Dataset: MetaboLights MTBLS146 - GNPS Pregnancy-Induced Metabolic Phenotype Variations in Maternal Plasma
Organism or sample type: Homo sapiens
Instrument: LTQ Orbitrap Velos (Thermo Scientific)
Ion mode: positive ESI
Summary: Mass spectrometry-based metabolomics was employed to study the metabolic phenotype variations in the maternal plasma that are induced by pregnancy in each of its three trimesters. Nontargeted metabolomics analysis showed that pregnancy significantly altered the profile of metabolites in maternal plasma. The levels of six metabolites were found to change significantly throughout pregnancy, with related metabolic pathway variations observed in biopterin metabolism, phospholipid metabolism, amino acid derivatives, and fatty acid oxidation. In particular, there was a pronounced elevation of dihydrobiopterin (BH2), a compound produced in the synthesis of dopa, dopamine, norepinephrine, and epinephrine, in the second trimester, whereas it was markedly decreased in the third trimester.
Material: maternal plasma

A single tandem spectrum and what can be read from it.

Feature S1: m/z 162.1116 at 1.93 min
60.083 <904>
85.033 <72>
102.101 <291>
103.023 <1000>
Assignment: Ion formula C7H16NO3+; adduct and structure open. This scan alone may not settle the call. Some main peaks are unassigned, so the spectrum may be mixed.
